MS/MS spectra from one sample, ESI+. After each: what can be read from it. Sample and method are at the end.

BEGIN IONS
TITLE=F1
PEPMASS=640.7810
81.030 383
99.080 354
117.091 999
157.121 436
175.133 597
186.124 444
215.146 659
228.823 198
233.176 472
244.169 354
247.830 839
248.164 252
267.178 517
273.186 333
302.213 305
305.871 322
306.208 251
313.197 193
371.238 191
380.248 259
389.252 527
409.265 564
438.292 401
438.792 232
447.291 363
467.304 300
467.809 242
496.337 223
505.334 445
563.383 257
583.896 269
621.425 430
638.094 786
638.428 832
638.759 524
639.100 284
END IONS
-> Fragments with one fitting formula: 117.091 C6H13O2+. RT = 585 s

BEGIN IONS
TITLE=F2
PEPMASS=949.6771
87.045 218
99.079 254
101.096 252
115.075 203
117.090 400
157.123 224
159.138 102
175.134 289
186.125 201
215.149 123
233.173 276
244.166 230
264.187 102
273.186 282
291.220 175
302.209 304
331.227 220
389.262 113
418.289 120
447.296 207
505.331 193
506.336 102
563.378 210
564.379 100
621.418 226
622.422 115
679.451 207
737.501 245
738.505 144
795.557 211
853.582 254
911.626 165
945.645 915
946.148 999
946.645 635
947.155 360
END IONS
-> Fragments with one fitting formula: 159.138 C9H19O2+, 101.096 C6H13O+, 87.045 C4H7O2+. RT = 585 s

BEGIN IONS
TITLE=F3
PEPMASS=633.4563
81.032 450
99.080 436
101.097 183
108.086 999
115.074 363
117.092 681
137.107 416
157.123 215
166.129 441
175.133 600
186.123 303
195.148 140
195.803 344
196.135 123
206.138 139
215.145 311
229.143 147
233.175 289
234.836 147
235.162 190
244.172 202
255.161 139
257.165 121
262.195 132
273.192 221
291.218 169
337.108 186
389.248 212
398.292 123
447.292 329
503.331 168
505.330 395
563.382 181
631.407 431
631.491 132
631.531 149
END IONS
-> Fragments with one fitting formula: 157.123 C9H17O2+, 137.107 C8H13N2+. RT = 586 s

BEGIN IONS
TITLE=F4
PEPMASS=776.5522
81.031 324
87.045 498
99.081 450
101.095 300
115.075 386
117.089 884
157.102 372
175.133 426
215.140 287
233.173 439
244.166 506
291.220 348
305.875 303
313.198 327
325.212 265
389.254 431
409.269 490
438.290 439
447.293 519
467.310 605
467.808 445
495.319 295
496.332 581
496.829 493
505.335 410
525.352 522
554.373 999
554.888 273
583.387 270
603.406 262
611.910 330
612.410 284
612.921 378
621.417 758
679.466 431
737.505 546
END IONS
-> Fragments with one fitting formula: 157.102 C12H13+, 99.081 C6H11O+, 87.045 C4H7O2+. RT = 586 s

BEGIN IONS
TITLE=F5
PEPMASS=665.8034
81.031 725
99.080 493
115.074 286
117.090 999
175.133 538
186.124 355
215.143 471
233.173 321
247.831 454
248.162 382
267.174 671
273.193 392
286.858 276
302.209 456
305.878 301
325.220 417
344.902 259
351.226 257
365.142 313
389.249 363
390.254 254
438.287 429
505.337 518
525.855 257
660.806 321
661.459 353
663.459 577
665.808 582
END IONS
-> Likely inorganic or metal-containing ion. This scan alone may not settle the call. RT = 595 s

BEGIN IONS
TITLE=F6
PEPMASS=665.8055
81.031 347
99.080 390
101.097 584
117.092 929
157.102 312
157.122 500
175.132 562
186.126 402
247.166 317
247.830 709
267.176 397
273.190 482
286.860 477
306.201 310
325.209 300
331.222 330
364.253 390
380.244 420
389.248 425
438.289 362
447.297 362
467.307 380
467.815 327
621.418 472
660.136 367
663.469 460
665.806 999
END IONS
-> Likely inorganic or metal-containing ion. This scan alone may not settle the call. RT = 596 s

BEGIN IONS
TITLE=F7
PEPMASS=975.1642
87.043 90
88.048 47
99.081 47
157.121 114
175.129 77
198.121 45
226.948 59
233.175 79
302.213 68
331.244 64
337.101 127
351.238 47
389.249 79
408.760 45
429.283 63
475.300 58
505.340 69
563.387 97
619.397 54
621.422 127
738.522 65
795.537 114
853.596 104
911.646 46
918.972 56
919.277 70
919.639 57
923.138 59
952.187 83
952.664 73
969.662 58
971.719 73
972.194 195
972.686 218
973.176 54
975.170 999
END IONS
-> Fragments with one fitting formula: 99.081 C6H11O+, 87.043 C4H7O2+. RT = 596 s

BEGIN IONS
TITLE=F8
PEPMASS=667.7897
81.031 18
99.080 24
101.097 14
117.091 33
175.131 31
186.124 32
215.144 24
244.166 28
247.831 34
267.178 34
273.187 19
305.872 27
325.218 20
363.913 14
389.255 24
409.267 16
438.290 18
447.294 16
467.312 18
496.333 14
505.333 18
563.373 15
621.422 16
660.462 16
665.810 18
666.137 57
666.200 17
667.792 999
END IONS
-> Likely inorganic or metal-containing ion. This scan alone may not settle the call. RT = 597 s

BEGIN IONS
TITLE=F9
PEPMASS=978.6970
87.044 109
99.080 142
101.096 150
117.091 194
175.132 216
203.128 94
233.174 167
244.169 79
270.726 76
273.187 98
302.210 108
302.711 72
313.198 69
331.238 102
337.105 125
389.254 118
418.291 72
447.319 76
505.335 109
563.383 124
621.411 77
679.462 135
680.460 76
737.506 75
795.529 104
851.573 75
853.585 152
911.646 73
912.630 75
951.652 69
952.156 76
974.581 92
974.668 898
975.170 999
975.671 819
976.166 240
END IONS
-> Fragments with one fitting formula: 117.091 C6H13O2+, 87.044 C4H7O2+. RT = 598 s

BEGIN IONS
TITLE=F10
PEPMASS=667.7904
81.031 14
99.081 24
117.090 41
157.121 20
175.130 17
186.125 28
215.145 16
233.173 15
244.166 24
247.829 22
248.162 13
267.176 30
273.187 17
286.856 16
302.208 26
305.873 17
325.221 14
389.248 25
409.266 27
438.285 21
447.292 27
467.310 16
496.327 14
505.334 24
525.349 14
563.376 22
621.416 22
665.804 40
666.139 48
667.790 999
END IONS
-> Likely inorganic or metal-containing ion. This scan alone may not settle the call. RT = 598 s

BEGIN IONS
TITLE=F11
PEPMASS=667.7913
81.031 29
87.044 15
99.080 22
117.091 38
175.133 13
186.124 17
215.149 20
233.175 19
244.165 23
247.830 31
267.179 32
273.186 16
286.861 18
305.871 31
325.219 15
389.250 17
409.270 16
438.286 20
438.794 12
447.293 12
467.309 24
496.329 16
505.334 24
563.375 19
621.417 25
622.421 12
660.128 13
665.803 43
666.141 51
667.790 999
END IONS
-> Likely inorganic or metal-containing ion. This scan alone may not settle the call. RT = 599 s

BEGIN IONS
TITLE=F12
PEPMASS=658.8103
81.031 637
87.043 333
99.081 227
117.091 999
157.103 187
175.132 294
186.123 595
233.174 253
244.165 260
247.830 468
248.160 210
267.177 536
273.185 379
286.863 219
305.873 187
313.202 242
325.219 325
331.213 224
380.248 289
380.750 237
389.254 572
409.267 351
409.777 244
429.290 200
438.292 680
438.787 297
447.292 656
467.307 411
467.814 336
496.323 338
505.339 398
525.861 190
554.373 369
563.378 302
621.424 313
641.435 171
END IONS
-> Fragments with one fitting formula: 117.091 C6H13O2+, 99.081 C6H11O+, 87.043 C4H7O2+. RT = 601 s

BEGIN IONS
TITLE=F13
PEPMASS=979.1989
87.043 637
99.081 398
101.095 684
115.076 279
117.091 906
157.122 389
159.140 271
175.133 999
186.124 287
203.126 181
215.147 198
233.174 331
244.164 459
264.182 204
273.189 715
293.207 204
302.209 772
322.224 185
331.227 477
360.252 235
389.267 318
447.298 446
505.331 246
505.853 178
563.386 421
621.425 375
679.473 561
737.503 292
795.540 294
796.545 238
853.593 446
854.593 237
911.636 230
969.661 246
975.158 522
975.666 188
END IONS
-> Fragments with one fitting formula: 157.122 C9H17O2+, 117.091 C6H13O2+, 115.076 C6H11O2+, 87.043 C4H7O2+. RT = 602 s

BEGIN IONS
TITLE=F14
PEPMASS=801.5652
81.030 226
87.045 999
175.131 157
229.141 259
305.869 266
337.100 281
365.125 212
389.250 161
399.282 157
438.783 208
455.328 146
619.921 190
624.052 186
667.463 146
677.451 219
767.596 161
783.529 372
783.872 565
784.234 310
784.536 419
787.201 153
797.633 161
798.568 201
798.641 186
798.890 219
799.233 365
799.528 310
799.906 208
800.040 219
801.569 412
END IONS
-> Precursor loses NH3 to 784.536. Fragments with one fitting formula: 87.045 C4H7O2+. RT = 603 s

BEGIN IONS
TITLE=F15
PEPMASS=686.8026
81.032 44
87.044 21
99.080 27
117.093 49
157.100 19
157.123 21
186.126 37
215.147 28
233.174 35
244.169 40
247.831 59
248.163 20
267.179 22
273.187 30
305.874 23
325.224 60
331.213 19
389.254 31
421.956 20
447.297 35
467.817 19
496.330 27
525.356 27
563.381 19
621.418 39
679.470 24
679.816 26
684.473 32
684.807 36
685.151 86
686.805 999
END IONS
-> Fragments with one fitting formula: 157.123 C9H17O2+, 157.100 C12H13+, 87.044 C4H7O2+. RT = 611 s

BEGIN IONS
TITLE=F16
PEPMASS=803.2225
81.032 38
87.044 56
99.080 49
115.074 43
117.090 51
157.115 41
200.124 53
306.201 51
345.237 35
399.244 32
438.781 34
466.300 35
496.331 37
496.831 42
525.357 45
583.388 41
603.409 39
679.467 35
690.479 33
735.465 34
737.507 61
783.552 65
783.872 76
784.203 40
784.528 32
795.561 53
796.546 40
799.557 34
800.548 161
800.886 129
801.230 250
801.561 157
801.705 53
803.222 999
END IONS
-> Fragments with one fitting formula: 99.080 C6H11O+, 87.044 C4H7O2+. RT = 611 s

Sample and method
Organism: Homo sapiens
Acquired on: maXis
Material: feces
Study: Danone fermentation study
